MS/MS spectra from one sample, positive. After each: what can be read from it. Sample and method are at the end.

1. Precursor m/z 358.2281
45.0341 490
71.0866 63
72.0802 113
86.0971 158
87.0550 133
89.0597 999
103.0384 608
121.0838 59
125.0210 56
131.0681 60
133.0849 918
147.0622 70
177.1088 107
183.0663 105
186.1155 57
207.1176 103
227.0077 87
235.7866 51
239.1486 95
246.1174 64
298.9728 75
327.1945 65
Fragments with one fitting formula: 103.0384 C4H7O3+, 89.0597 C4H9O2+, 87.0550 C3H7N2O+, 86.0971 C5H12N+, 72.0802 C4H10N+, 45.0341 C2H5O+.

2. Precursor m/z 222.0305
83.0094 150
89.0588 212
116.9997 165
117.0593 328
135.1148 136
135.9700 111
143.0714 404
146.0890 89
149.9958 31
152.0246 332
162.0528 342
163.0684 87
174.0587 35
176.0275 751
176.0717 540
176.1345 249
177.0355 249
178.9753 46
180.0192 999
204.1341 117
Tentative composition C11H9ClNO2+. The call may need more than this one scan. Much of the strong signal is not assigned to this ion.

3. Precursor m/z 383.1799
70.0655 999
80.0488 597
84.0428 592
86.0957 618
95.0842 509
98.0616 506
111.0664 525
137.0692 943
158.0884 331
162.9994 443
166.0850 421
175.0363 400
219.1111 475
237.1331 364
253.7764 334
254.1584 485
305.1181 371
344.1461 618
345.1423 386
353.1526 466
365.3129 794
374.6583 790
Fragments with one fitting formula: 111.0664 C4H7N4+, 86.0957 C5H12N+, 80.0488 C5H6N+, 70.0655 C4H8N+.

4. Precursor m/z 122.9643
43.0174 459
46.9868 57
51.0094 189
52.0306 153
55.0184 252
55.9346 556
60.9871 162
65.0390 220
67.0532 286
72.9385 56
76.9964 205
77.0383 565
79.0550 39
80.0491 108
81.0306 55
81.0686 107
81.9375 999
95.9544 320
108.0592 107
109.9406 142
Reads as iron adduct ion (FeC3H3N2+). Estimated probability 0.94.

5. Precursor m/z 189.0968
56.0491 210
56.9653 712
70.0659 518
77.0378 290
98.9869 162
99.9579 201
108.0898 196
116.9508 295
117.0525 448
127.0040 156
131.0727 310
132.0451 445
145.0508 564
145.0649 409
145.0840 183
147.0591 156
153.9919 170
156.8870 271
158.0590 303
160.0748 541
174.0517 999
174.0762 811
Fragments with one fitting formula: 56.0491 C3H6N+.

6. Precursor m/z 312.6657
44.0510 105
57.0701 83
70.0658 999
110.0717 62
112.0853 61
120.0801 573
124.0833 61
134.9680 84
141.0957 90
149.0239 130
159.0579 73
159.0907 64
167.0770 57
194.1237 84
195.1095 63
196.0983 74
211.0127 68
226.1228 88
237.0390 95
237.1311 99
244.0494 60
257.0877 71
Fragments with one fitting formula: 70.0658 C4H8N+, 57.0701 C4H9+.

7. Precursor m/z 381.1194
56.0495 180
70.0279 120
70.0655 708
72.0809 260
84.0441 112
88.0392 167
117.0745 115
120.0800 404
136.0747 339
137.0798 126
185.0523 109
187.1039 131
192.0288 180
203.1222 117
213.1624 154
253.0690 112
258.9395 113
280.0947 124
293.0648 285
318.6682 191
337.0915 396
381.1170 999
Fragments with one fitting formula: 120.0800 C8H10N+, 88.0392 C3H6NO2+, 84.0441 C4H6NO+, 72.0809 C4H10N+, 70.0655 C4H8N+, 70.0279 C3H4NO+, 56.0495 C3H6N+.

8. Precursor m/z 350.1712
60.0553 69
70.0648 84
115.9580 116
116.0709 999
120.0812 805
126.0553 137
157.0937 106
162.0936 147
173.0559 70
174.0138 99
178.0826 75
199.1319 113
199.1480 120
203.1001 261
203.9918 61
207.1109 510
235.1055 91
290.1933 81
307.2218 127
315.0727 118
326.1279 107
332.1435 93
Likely formula C17H23N3O5 ([M+H]+, ion C17H24N3O5+). Estimated probability 0.79.
Fragment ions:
70.0648 C4H8N+
116.0709 C5H10NO2+
120.0812 C8H10N+
126.0553 C6H8NO2+
173.0559 C6H9N2O4+
174.0138 C4H4N3O5+
178.0826 C5H12N3O4+
199.1319 C11H19O3+
199.1480 C15H19+
Ranked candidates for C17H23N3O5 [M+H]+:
Ser-Phe-Pro, NC(CO)C(=O)NC(Cc1ccccc1)C(=O)N1CCCC1C(=O)O (0.29)
Phe-Ser-Pro, NC(Cc1ccccc1)C(=O)NC(CO)C(=O)N1CCCC1C(=O)O (0.21)
Tyr-Ala-Pro, CC(NC(=O)C(N)Cc1ccc(O)cc1)C(=O)N1CCCC1C(=O)O (0.04)
other (0.46)

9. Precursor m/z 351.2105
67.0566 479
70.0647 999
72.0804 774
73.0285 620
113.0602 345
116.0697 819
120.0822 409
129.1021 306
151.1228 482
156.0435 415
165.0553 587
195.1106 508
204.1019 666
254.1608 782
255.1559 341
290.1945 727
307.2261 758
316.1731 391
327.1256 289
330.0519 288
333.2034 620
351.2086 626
Candidate ion formulas, none certain: C15H31N2O7+ (score 0.22, explains 72%). Precursor loses H2O + NH3 to 316.1731. Fragments with one fitting formula: 151.1228 C9H15N2+, 129.1021 C6H13N2O+, 116.0697 C5H10NO2+, 113.0602 C6H9O2+, 73.0285 C3H5O2+, 72.0804 C4H10N+, 70.0647 C4H8N+.

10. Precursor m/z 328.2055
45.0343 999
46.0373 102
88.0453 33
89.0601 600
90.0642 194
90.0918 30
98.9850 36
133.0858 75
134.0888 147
Fragments with one fitting formula: 89.0601 C4H9O2+, 45.0343 C2H5O+.

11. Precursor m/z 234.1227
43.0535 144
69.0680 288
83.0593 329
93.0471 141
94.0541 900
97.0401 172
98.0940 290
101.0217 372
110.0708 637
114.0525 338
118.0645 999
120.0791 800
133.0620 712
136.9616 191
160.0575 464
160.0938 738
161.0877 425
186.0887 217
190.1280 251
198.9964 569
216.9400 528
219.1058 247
Fragments with one fitting formula: 118.0645 C8H8N+, 110.0708 C5H8N3+, 97.0401 C4H5N2O+, 43.0535 C3H7+.

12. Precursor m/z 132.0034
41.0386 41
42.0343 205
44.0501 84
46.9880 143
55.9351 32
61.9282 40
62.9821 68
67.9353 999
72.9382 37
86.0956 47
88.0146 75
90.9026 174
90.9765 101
Likely inorganic or metal-containing ion. Estimated probability 0.80.

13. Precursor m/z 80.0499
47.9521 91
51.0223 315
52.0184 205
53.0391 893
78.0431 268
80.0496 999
Precursor loses HCN to 53.0391, C2H4 to 52.0184. Fragments with one fitting formula: 53.0391 C4H5+, 52.0184 C3H2N+, 51.0223 C4H3+.

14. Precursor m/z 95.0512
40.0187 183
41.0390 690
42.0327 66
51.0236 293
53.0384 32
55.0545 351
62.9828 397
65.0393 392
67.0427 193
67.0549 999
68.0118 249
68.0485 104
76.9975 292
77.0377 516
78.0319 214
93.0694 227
Fragments with one fitting formula: 67.0549 C5H7+, 65.0393 C5H5+, 55.0545 C4H7+, 51.0236 C4H3+, 41.0390 C3H5+.

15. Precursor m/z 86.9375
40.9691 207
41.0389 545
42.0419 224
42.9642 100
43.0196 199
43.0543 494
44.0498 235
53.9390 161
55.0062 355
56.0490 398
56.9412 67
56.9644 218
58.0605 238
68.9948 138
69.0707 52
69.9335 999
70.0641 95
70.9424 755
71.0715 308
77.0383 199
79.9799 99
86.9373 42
No confident match or formula.

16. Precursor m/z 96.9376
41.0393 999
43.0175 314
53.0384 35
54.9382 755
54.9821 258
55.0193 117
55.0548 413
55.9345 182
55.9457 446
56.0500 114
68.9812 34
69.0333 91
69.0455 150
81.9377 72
Likely inorganic or metal-containing ion. This scan alone may not settle the call. Estimated probability 0.77.

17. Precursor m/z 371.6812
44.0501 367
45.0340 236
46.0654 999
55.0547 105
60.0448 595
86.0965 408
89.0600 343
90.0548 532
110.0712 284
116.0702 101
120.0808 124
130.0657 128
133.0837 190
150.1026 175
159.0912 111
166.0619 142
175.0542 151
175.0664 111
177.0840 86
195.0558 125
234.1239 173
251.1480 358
Fragments with one fitting formula: 159.0912 C10H11N2+, 130.0657 C9H8N+, 120.0808 C8H10N+, 116.0702 C5H10NO2+, 90.0548 C3H8NO2+, 89.0600 C4H9O2+, 86.0965 C5H12N+, 60.0448 C2H6NO+, 55.0547 C4H7+, 46.0654 C2H8N+, 45.0340 C2H5O+, 44.0501 C2H6N+.

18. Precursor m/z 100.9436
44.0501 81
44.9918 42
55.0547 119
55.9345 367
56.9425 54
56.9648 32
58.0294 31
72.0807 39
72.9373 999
Unknown.

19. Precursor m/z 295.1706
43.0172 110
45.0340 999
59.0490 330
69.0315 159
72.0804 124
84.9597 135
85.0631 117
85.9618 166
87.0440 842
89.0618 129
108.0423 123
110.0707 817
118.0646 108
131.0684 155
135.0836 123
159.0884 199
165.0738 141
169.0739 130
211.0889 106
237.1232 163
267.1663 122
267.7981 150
Fragments with one fitting formula: 110.0707 C5H8N3+, 87.0440 C4H7O2+, 72.0804 C4H10N+, 59.0490 C3H7O+, 45.0340 C2H5O+, 43.0172 C2H3O+.

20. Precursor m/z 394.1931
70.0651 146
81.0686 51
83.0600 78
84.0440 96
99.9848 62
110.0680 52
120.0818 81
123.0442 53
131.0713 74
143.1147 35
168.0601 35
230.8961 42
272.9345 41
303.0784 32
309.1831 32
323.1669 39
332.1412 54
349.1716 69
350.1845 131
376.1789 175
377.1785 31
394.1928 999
Precursor loses CH3NO to 349.1716. Fragments with one fitting formula: 123.0442 C7H7O2+, 84.0440 C4H6NO+, 83.0600 C4H7N2+, 70.0651 C4H8N+.

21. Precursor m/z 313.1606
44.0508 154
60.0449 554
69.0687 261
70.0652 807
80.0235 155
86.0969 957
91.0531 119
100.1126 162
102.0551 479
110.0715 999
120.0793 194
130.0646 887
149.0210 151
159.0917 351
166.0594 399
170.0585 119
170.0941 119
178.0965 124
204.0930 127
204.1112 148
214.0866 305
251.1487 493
Candidate ion formulas, none certain: C12H21N6O4+ (score 0.11, explains 78%). Fragments with one fitting formula: 102.0551 C4H8NO2+, 100.1126 C6H14N+, 86.0969 C5H12N+, 80.0235 C3H2N3+, 70.0652 C4H8N+, 60.0449 C2H6NO+.

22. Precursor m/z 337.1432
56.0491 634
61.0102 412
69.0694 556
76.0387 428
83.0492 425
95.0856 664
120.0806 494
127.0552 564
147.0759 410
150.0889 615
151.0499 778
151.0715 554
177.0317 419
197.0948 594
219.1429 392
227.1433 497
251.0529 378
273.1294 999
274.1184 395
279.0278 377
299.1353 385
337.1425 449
Fragments with one fitting formula: 147.0759 C5H11N2O3+, 120.0806 C8H10N+, 95.0856 C7H11+, 83.0492 C5H7O+, 76.0387 C2H6NO2+, 69.0694 C5H9+, 56.0491 C3H6N+.

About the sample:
Organism: Homo sapiens
Acquired on: 6545 Q-TOF LC/MS
Project: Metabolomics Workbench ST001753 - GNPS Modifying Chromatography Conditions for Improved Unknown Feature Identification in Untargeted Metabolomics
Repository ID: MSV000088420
